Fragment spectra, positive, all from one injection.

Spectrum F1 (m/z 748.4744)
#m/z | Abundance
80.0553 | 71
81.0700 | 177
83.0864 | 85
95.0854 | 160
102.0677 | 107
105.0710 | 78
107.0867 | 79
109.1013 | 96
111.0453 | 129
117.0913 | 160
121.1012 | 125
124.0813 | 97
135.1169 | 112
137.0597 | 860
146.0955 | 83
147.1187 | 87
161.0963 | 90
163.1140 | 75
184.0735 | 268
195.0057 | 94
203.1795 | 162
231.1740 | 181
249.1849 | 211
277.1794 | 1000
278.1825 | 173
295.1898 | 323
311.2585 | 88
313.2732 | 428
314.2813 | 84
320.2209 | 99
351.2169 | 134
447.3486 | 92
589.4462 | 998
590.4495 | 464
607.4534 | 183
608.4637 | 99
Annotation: Best ion formula, uncertain: C38H71NO11P+. Observed at 338 s.
Annotated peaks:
81.0700: C6H9+
83.0864: C6H11+
95.0854: C7H11+
109.1013: C8H13+
117.0913: C6H13O2+
135.1169: C10H15+
137.0597: C8H9O2+
146.0955: C10H12N+
161.0963: C11H13O+
184.0735: C5H15NO4P+
195.0057: C5H8O6P+
203.1795: C15H23+
231.1740: C16H23O+
249.1849: C16H25O2+
277.1794: C17H25O3+
295.1898: C17H27O4+
311.2585: C19H35O3+
313.2732: C19H37O3+
320.2209: C19H30NO3+
351.2169: C20H31O5+
447.3486: C28H47O4+
589.4462: C36H61O6+
607.4534: C36H63O7+
608.4637: C32H67NO7P+

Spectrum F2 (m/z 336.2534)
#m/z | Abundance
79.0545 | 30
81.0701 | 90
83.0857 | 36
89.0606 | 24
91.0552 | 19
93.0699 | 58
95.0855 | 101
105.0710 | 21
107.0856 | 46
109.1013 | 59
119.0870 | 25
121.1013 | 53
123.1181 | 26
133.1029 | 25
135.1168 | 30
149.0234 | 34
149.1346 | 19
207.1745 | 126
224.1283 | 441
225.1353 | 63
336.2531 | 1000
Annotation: Best ion formula, uncertain: C20H34NO3+. Observed at 341 s.
Annotated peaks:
79.0545: C6H7+
81.0701: C6H9+
83.0857: C6H11+
91.0552: C7H7+
93.0699: C7H9+
95.0855: C7H11+
107.0856: C8H11+
109.1013: C8H13+
135.1168: C10H15+
149.0234: C8H5O3+
207.1745: C14H23O+
224.1283: C12H18NO3+
225.1353: C12H19NO3+•
336.2531: C20H34NO3+ (precursor)

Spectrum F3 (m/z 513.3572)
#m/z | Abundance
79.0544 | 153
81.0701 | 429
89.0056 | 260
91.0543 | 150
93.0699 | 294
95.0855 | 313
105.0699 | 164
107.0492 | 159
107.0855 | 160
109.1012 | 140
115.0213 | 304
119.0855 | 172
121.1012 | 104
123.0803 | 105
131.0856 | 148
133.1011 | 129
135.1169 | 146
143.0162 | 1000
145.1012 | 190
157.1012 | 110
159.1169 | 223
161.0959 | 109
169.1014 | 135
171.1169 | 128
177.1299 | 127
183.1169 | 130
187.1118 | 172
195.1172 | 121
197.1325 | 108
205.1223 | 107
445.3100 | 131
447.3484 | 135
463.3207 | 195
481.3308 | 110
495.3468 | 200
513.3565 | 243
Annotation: Composition C32H49O5+; not identified further. Observed at 343 s.
Annotated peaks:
79.0544: C6H7+
81.0701: C6H9+
91.0543: C7H7+
93.0699: C7H9+
95.0855: C7H11+
105.0699: C8H9+
107.0492: C7H7O+
107.0855: C8H11+
109.1012: C8H13+
119.0855: C9H11+
123.0803: C8H11O+
131.0856: C10H11+
133.1011: C10H13+
135.1169: C10H15+
145.1012: C11H13+
157.1012: C12H13+
159.1169: C12H15+
161.0959: C11H13O+
169.1014: C13H13+
171.1169: C13H15+
183.1169: C14H15+
187.1118: C13H15O+
195.1172: C15H15+
197.1325: C15H17+
205.1223: C13H17O2+
445.3100: C31H41O2+ (CH8O3 lost)
447.3484: C28H47O4+ (C4H2O lost)
463.3207: C31H43O3+ (CH6O2 lost)
481.3308: C31H45O4+ (CH4O lost)
495.3468: C32H47O4+ (H2O lost)
513.3565: C32H49O5+ (precursor)

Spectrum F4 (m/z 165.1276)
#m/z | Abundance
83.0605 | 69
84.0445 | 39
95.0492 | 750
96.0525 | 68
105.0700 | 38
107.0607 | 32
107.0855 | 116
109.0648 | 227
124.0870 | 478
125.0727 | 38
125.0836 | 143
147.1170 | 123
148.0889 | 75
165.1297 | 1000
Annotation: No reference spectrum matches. No confident formula. Precursor loses H2O to 147.1170, C4H8 to 109.0648. By mass alone: 147.1170 C11H15+, 107.0855 C8H11+, 105.0700 C8H9+. Observed at 344 s.

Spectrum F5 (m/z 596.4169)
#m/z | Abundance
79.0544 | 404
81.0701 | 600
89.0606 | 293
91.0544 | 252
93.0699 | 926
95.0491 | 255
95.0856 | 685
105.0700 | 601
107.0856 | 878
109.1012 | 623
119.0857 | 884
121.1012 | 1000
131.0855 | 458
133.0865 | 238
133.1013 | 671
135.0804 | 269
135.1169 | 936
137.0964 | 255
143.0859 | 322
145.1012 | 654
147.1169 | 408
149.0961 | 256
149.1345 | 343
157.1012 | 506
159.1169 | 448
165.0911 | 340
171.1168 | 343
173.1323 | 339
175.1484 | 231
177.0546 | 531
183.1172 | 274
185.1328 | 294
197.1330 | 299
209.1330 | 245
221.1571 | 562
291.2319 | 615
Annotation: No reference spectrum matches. Tentative formulas, best first: C33H58NO8+ 0.49. By mass alone: 173.1323 C13H17+, 171.1168 C13H15+, 159.1169 C12H15+, 157.1012 C12H13+, 147.1169 C11H15+, 145.1012 C11H13+, 143.0859 C11H11+, 137.0964 C9H13O+, 135.1169 C10H15+, 133.1013 C10H13+, 133.0865 C6H13O3+, 131.0855 C10H11+, 119.0857 C9H11+, 109.1012 C8H13+, 107.0856 C8H11+, 105.0700 C8H9+, 95.0856 C7H11+, 93.0699 C7H9+, 91.0544 C7H7+, 89.0606 C4H9O2+, 81.0701 C6H9+, 79.0544 C6H7+. Often a marker: 133.0865 (polyethylene glycol unit), 91.0544 (benzyl or tropylium), 89.0606 (polyethylene glycol unit); isomers are possible. Observed at 345 s.

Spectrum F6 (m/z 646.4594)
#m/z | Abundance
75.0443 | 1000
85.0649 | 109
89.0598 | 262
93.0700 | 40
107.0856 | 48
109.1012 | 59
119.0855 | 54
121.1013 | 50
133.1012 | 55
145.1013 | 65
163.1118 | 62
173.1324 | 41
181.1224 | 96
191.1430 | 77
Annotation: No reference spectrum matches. Tentative formulas, best first: C38H65NO5P+ 0.13. By mass alone: 145.1013 C11H13+, 133.1012 C10H13+, 119.0855 C9H11+, 109.1012 C8H13+, 89.0598 C4H9O2+, 75.0443 C3H7O2+. Often a marker: 89.0598 (polyethylene glycol unit); isomers are possible. Observed at 346 s.

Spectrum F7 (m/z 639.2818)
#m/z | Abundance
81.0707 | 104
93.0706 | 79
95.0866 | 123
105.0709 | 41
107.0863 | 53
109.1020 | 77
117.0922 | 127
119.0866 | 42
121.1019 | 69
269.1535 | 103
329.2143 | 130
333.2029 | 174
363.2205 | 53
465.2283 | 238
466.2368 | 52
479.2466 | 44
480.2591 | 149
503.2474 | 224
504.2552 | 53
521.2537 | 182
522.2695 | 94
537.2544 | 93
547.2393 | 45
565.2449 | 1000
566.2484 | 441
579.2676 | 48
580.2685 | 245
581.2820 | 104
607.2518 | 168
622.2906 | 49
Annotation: Best ion formula, uncertain: C36H39N4O7+. Observed at 347 s.

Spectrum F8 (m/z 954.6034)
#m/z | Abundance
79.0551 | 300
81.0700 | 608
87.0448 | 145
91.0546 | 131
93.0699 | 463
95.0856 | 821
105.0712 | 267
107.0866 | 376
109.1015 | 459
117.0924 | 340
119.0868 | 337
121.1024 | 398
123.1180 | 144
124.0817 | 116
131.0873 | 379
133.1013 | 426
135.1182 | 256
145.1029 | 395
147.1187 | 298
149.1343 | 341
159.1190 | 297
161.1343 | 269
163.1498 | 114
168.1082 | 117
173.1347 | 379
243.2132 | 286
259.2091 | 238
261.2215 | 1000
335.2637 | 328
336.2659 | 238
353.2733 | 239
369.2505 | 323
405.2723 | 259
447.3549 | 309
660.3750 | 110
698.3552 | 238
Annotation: Best ion formula, uncertain: C51H89NO13P+. A better scan would help confirm this. Observed at 352 s.
Annotated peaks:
79.0551: C6H7+
81.0700: C6H9+
87.0448: C4H7O2+
91.0546: C7H7+
93.0699: C7H9+
95.0856: C7H11+
109.1015: C8H13+
133.1013: C10H13+
261.2215: C18H29O+
336.2659: C17H39NO3P+
353.2733: C24H35NO+•

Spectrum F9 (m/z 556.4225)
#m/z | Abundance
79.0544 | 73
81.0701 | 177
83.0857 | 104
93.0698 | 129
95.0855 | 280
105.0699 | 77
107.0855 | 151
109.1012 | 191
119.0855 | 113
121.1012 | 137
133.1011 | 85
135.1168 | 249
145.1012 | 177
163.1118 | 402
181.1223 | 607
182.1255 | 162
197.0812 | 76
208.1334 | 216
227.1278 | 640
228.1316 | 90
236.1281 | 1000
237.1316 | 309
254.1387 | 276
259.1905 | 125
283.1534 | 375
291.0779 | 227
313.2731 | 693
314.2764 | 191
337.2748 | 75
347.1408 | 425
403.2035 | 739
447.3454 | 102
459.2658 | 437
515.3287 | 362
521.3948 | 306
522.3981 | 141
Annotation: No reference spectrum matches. No confident formula. By mass alone: 145.1012 C11H13+, 135.1168 C10H15+, 133.1011 C10H13+, 119.0855 C9H11+, 109.1012 C8H13+, 107.0855 C8H11+, 105.0699 C8H9+, 95.0855 C7H11+, 93.0698 C7H9+, 83.0857 C6H11+, 81.0701 C6H9+, 79.0544 C6H7+. Observed at 353 s.

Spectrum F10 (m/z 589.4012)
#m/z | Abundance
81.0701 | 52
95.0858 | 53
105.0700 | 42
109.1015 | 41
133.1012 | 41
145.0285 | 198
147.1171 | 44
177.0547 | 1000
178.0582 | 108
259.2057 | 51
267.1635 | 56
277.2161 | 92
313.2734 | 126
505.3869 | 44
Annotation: Composition C40H54NaO2+; not identified further. Another ion of the same compound would help confirm this. Much of the strong signal is not assigned to this ion. Observed at 353 s.

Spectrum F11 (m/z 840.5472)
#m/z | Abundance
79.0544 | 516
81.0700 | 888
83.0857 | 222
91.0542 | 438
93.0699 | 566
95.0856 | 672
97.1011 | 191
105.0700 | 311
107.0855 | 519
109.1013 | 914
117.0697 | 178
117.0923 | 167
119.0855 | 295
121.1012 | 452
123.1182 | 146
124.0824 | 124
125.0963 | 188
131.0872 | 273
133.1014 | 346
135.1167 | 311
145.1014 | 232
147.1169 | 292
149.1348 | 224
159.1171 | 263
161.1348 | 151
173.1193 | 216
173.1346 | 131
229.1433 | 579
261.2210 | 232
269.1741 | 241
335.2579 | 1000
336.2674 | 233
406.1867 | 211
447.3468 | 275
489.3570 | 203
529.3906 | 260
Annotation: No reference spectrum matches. No confident formula. By mass alone: 159.1171 C12H15+, 147.1169 C11H15+, 145.1014 C11H13+, 135.1167 C10H15+, 133.1014 C10H13+, 119.0855 C9H11+, 117.0697 C9H9+, 109.1013 C8H13+, 107.0855 C8H11+, 105.0700 C8H9+, 97.1011 C7H13+, 95.0856 C7H11+, 93.0699 C7H9+, 91.0542 C7H7+, 83.0857 C6H11+, 81.0700 C6H9+, 79.0544 C6H7+. Often a marker: 91.0542 (benzyl or tropylium); isomers are possible. Observed at 354 s.

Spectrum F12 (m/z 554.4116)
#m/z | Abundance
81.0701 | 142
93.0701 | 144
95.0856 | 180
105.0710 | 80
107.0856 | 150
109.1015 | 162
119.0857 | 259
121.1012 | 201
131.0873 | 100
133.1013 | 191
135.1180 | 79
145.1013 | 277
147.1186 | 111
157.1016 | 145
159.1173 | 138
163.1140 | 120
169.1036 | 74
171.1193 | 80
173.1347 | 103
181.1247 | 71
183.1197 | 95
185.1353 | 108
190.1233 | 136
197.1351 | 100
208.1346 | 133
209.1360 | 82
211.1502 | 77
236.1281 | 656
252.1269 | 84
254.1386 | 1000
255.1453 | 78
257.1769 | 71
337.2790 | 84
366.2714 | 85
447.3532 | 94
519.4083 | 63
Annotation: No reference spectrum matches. No confident formula. By mass alone: 159.1173 C12H15+, 157.1016 C12H13+, 145.1013 C11H13+, 133.1013 C10H13+, 119.0857 C9H11+, 109.1015 C8H13+, 107.0856 C8H11+, 95.0856 C7H11+, 93.0701 C7H9+, 81.0701 C6H9+. Observed at 357 s.

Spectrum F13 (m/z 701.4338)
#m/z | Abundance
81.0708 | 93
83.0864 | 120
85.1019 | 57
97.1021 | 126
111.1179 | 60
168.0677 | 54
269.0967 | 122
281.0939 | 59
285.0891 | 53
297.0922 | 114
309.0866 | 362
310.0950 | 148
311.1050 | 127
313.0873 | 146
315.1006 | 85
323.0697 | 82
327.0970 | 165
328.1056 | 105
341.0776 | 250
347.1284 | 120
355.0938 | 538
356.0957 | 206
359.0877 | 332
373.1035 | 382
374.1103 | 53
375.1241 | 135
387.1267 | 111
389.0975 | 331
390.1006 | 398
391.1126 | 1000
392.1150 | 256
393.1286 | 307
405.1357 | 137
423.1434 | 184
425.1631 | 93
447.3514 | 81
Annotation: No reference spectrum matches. No confident formula. By mass alone: 111.1179 C8H15+, 97.1021 C7H13+, 85.1019 C6H13+, 83.0864 C6H11+, 81.0708 C6H9+. Observed at 360 s.

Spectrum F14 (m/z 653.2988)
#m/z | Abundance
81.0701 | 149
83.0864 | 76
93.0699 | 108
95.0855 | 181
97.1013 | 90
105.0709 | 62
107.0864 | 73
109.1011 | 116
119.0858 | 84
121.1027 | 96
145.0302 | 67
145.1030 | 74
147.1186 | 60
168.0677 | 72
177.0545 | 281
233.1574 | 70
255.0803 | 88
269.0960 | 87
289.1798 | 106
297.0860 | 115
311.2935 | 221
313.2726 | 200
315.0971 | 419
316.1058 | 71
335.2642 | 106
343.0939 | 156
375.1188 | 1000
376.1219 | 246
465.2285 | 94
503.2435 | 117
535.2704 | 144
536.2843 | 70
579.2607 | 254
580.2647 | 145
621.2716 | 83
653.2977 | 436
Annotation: Best ion formula, uncertain: C37H41N4O7+. A better scan would help confirm this. Observed at 360 s.
Candidates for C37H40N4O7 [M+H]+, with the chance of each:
0.12 C=Cc1c2[nH]c(c1C)C=C1N=C(C(=C(O)C(=O)OC)C3=NC(=CC4=NC(=C2)C(C)=C4CC)C(C)=C3C(=O)OC)C(CCC(=O)OC)C1C
0.03 C=CC1=C(C)C2=NC1=CC1=NC(=C(CC)C1=CO)C=C1N=C(C(CC(=O)OC)=C3NC(=C2)C(C)C3CCC(=O)OC)C(C(=O)OC)=C1C
0.85 not listed
Annotated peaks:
81.0701: C6H9+
83.0864: C6H11+
93.0699: C7H9+
95.0855: C7H11+
97.1013: C7H13+
107.0864: C8H11+
109.1011: C8H13+
119.0858: C9H11+
177.0545: C10H9O3+
255.0803: C19H11O+
269.0960: C20H13O+
289.1798: C18H25O3+
297.0860: C16H13N2O4+
315.0971: C16H15N2O5+
343.0939: C17H15N2O6+
375.1188: C18H19N2O7+
579.2607: C34H35N4O5+ (C3H6O2 lost)
580.2647: C34H36N4O5+•
621.2716: C36H37N4O6+ (CH4O lost)
653.2977: C37H41N4O7+ (precursor)

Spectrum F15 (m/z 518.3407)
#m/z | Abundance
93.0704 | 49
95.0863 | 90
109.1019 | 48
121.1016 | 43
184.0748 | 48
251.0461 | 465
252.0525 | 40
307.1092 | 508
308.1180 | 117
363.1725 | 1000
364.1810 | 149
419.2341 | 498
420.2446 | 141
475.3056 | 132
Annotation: Best ion formula, uncertain: C30H49NO4P+. Observed at 361 s.
Candidates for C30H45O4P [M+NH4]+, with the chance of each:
0.18 C=COP(=O)(Oc1ccc(C(C)(C)C)cc1C(C)(C)C)Oc1ccc(C(C)(C)C)cc1C(C)(C)C (in silico)
0.82 not listed
Annotated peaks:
93.0704: C7H9+
95.0863: C7H11+
109.1019: C8H13+
184.0748: C12H10NO+
251.0461: C12H12O4P+
307.1092: C16H20O4P+
308.1180: C16H21O4P+•
363.1725: C20H28O4P+
364.1810: C20H29O4P+•
419.2341: C24H36O4P+ (C6H13N lost)

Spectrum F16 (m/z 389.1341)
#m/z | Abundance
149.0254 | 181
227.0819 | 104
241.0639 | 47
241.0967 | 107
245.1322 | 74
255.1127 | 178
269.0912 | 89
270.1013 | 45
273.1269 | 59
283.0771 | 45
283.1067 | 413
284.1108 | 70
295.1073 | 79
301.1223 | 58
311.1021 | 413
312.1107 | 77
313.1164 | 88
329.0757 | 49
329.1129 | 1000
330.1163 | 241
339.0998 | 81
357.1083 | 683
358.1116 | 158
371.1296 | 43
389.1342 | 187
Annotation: Likely formula C19H20N2O7 ([M+H]+, ion C19H21N2O7+). Observed at 366 s.
Annotated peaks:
227.0819: C13H11N2O2+
241.0967: C14H13N2O2+
255.1127: C15H15N2O2+
269.0912: C15H13N2O3+
283.1067: C16H15N2O3+
295.1073: C17H15N2O3+ (C2H6O4 lost)
311.1021: C17H15N2O4+ (C2H6O3 lost)
329.0757: C16H13N2O6+ (C3H8O lost)
329.1129: C17H17N2O5+ (C2H4O2 lost)
339.0998: C18H15N2O5+ (CH6O2 lost)
357.1083: C18H17N2O6+ (CH4O lost)
389.1342: C19H21N2O7+ (precursor)

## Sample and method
Species: Zea mays
Mass spectrometer: Q-Exactive
Preparation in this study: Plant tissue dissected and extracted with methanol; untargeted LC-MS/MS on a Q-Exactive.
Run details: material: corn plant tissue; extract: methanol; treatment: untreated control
Study: Corn-Bacillus Interaction V
Repository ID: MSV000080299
